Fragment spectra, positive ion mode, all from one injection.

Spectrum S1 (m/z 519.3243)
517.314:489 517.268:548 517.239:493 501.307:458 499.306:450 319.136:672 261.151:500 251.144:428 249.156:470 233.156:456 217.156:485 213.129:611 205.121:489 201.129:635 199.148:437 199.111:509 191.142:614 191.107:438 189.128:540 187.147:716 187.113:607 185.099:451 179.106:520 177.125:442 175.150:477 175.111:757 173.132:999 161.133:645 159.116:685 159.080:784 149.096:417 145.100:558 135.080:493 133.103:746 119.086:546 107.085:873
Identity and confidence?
Ion formula probably C29H47N2O4S+. Confidence 0.51. Retention time: 240 s.
Annotated peaks: 107.085 C8H11+; 119.086 C9H11+; 135.080 C9H11O+; 149.096 C10H13O+; 159.080 C11H11O+; 159.116 C12H15+; 161.133 C12H17+; 173.132 C13H17+; 175.111 C12H15O+; 179.106 C11H15O2+; 185.099 C10H17OS+; 189.128 C13H17O+; 191.107 C12H15O2+; 191.142 C13H19O+; 199.111 C14H15O+; 199.148 C15H19+; 233.156 C12H25O2S+; 251.144 C18H19O+; 261.151 C13H25O3S+; 319.136 C18H23O3S+

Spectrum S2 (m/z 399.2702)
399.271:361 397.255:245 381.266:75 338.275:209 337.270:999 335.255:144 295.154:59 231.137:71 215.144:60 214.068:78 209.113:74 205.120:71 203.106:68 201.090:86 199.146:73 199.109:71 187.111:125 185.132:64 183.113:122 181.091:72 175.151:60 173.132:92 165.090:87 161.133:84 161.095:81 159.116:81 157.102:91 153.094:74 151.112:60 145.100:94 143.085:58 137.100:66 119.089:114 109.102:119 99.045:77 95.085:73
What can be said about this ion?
Ion formula probably C20H40NaO6+. A better scan would help confirm this. Confidence 0.79. Retention time: 240 s.
Annotated peaks: 95.085 C7H11+; 109.102 C8H13+; 143.085 C11H11+; 151.112 C10H15O+; 157.102 C12H13+; 161.095 C11H13O+; 161.133 C12H17+; 165.090 C10H13O2+; 173.132 C13H17+; 185.132 C14H17+; 187.111 C13H15O+; 335.255 C19H36NaO3+ loss of CH2O2 + H2O; 337.270 C19H38NaO3+ loss of CH2O3; 399.271 C20H40NaO6+ (precursor)

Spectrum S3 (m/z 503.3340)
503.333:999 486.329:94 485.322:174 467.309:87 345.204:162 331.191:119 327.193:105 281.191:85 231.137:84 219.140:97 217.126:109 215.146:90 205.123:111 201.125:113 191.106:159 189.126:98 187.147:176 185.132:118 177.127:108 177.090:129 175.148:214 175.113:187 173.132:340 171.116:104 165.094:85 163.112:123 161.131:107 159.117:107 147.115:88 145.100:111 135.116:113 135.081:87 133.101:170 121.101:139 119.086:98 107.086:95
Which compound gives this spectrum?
Ion formula C30H47O6+; adduct and structure open. A better scan would help confirm this. Confidence 0.91. Retention time: 241 s.
Annotated peaks: 107.086 C8H11+; 119.086 C9H11+; 135.081 C9H11O+; 145.100 C11H13+; 159.117 C12H15+; 163.112 C11H15O+; 171.116 C13H15+; 173.132 C13H17+; 175.148 C13H19+; 177.090 C11H13O2+; 177.127 C12H17O+; 185.132 C14H17+; 187.147 C14H19+; 191.106 C12H15O2+; 205.123 C13H17O2+; 231.137 C15H19O2+; 331.191 C20H27O4+; 503.333 C30H47O6+ (precursor)

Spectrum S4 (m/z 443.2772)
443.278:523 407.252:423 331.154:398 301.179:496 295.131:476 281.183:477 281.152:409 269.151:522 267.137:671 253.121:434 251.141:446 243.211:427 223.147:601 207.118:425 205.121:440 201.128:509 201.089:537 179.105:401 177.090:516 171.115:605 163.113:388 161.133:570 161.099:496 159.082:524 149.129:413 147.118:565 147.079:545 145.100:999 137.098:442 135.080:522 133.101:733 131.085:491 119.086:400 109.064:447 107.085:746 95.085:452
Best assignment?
Ion formula probably C27H39O5+. A better scan would help confirm this. Retention time: 244 s.

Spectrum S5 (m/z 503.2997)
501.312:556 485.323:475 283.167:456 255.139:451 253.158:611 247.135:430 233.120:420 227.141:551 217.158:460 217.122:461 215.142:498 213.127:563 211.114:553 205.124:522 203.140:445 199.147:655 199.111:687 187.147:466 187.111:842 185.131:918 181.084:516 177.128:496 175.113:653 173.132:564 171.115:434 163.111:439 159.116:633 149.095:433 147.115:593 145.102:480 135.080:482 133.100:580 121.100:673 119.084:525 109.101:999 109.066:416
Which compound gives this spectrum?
Ion formula probably C29H43O7+. Retention time: 245 s.

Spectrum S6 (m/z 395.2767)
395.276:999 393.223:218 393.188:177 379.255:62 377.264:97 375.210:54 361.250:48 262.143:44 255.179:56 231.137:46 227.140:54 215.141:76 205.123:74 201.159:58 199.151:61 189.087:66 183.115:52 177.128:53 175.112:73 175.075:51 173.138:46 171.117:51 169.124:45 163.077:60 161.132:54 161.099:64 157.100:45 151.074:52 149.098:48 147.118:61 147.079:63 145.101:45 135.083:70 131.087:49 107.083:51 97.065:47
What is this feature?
Ion formula C21H40NaO5+; adduct and structure open. Another ion of the same compound would help confirm this. Retention time: 245 s.

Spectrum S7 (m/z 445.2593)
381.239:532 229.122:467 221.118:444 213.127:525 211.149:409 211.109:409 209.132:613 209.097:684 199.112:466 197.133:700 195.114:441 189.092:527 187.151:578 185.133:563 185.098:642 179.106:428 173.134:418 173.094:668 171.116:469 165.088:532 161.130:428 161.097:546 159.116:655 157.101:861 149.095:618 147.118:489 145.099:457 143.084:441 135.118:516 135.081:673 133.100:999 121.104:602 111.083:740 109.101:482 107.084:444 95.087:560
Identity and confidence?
Ion formula probably C26H37O6+. A better scan would help confirm this. Confidence 0.77. Retention time: 245 s.
Possible structures for C26H36O6 [M+H]+ (probability): Bufotalin, CC(=O)OC1CC2(O)C3CCC4CC(O)CCC4(C)C3CCC2(C)C1c1ccc(=O)oc1, p=0.17; not listed, p=0.83
Annotated peaks: 107.084 C8H11+; 109.101 C8H13+; 135.081 C9H11O+; 149.095 C10H13O+; 157.101 C12H13+; 159.116 C12H15+; 161.097 C11H13O+; 171.116 C13H15+; 179.106 C11H15O2+; 185.133 C14H17+; 189.092 C12H13O2+; 197.133 C15H17+; 199.112 C14H15O+; 209.132 C16H17+; 211.149 C16H19+; 213.127 C15H17O+; 221.118 C13H17O3+; 229.122 C15H17O2+

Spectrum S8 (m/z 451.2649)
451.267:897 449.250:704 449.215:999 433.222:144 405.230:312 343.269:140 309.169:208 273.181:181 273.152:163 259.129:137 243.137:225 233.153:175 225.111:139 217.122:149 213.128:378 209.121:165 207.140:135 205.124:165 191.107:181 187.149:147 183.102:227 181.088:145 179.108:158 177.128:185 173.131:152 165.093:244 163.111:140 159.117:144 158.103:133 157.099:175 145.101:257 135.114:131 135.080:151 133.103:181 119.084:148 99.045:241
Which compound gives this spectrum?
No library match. No confident formula. Small ions: 159.117 C12H15+, 145.101 C11H13+, 135.080 C9H11O+. Retention time: 246 s.

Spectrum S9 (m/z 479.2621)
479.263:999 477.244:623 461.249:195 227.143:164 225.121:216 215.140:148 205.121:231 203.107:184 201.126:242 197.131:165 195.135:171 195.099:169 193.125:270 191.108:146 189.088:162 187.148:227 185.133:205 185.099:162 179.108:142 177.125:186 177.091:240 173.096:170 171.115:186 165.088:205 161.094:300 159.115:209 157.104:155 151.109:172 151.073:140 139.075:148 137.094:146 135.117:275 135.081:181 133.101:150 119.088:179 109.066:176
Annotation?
Ion formula probably C24H40NaO8+. Confidence 0.58. Retention time: 246 s.
Annotated peaks: 109.066 C7H9O+; 135.081 C9H11O+; 135.117 C10H15+; 137.094 C7H14NaO+; 139.075 C8H11O2+; 151.073 C7H12NaO2+; 151.109 C8H16NaO+; 161.094 C9H14NaO+; 165.088 C8H14NaO2+; 173.096 C12H13O+; 177.091 C11H13O2+; 177.125 C10H18NaO+; 185.133 C14H17+; 187.148 C14H19+; 189.088 C10H14NaO2+; 195.099 C9H16NaO3+; 195.135 C10H20NaO2+; 201.126 C14H17O+; 203.107 C13H15O2+; 205.121 C13H17O2+; 215.140 C13H20NaO+; 227.143 C16H19O+; 461.249 C24H38NaO7+ loss of H2O; 479.263 C24H40NaO8+ (precursor)

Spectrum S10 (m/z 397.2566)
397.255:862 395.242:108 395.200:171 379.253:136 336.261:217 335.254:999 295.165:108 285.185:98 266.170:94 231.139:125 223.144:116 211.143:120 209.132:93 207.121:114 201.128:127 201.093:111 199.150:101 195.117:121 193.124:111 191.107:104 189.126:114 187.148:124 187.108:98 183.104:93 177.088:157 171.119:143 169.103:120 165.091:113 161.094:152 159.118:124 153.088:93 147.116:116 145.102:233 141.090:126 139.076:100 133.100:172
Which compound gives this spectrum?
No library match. No confident formula. Small ions: 147.116 C11H15+, 145.102 C11H13+, 139.076 C8H11O2+. Retention time: 247 s.

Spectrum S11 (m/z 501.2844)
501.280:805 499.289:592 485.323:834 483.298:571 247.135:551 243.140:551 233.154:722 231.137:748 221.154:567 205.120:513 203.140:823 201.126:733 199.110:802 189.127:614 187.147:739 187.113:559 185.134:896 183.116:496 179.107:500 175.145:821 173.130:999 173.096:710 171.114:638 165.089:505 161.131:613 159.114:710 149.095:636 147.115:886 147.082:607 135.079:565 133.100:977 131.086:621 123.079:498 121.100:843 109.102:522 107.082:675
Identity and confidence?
Ion formula probably C29H41O7+. Retention time: 250 s.

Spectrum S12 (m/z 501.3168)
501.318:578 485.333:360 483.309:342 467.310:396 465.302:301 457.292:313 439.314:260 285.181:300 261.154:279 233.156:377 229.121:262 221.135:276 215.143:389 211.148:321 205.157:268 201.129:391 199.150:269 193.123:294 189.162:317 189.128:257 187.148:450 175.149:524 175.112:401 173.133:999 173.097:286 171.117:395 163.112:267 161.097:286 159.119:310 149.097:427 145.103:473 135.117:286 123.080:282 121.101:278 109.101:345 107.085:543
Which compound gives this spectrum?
Ion formula probably C28H46NaO6+. A better scan would help confirm this. Confidence 0.75. Retention time: 251 s.
Annotated peaks: 107.085 C8H11+; 109.101 C8H13+; 123.080 C8H11O+; 135.117 C10H15+; 163.112 C11H15O+; 171.117 C13H15+; 173.097 C12H13O+; 173.133 C13H17+; 175.112 C12H15O+; 175.149 C13H19+; 187.148 C14H19+; 189.128 C13H17O+; 193.123 C12H17O2+; 205.157 C12H22NaO+; 211.148 C16H19+; 215.143 C15H19O+; 229.121 C15H17O2+; 285.181 C17H26NaO2+; 457.292 C26H42NaO5+ loss of C2H4O; 483.309 C28H44NaO5+ loss of H2O; 501.318 C28H46NaO6+ (precursor)

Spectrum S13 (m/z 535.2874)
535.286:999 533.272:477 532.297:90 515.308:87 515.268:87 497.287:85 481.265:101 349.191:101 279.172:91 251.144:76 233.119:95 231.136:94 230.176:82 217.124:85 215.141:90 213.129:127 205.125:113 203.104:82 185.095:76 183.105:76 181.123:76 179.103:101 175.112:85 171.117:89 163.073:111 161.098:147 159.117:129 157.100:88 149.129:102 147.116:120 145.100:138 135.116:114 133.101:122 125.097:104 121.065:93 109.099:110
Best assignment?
Ion formula probably C29H43O9+. A better scan would help confirm this. Retention time: 253 s.

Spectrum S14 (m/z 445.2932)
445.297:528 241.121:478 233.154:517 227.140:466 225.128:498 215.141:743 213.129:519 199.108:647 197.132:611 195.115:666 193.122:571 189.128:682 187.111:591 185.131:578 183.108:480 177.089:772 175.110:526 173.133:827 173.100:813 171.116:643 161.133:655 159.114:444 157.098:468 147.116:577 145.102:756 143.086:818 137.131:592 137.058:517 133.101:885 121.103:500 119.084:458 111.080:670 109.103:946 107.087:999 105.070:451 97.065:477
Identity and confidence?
Ion formula probably C27H41O5+. Retention time: 254 s.

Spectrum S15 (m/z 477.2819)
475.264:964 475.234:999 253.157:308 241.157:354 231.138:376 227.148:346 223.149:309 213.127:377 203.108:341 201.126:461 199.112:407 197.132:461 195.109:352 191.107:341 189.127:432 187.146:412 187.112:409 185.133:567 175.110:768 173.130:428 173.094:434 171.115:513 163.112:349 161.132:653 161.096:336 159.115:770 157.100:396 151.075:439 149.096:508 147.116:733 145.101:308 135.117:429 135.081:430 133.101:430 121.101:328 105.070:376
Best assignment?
Ion formula probably C27H41O7+. A better scan would help confirm this. Confidence 0.75. Retention time: 254 s.
Annotated peaks: 105.070 C8H9+; 135.081 C9H11O+; 135.117 C10H15+; 145.101 C11H13+; 147.116 C11H15+; 149.096 C10H13O+; 151.075 C9H11O2+; 157.100 C12H13+; 161.096 C11H13O+; 161.132 C12H17+; 163.112 C11H15O+; 185.133 C14H17+; 187.112 C13H15O+; 189.127 C13H17O+; 191.107 C12H15O2+; 197.132 C15H17+; 199.112 C14H15O+; 213.127 C15H17O+; 231.138 C15H19O2+

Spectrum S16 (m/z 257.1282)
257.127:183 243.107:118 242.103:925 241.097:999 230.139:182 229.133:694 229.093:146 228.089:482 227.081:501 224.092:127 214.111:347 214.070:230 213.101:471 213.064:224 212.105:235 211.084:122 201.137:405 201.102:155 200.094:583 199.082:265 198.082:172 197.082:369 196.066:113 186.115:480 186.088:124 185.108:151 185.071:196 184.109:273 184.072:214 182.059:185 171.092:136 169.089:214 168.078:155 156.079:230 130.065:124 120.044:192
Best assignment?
Ion formula probably C15H17N2O2+. Confidence 0.82. Retention time: 256 s.
Annotated peaks: 120.044 C7H6NO+; 130.065 C9H8N+; 171.092 C11H11N2+ loss of C4H6O2; 182.059 C12H8NO+ loss of C3H9NO; 185.071 C11H9N2O+ loss of C4H8O; 185.108 C12H13N2+ loss of C3H4O2; 186.115 C12H14N2+•; 200.094 C12H12N2O+•; 201.102 C12H13N2O+ loss of C3H4O; 201.137 C13H17N2+ loss of C2O2; 213.101 C13H13N2O+ loss of C2H4O; 214.111 C13H14N2O+•; 227.081 C13H11N2O2+ loss of C2H6; 228.089 C13H12N2O2+•; 229.133 C14H17N2O+ loss of CO; 241.097 C14H13N2O2+ loss of CH4; 257.127 C15H17N2O2+ (precursor)

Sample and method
Organism or sample type: Atta texana
Instrument: maXis
Method: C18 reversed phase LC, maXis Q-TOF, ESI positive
Setting: fungus garden layer D
Extract: dichloromethane-methanol (2:1)
Material: fungus garden
Dataset: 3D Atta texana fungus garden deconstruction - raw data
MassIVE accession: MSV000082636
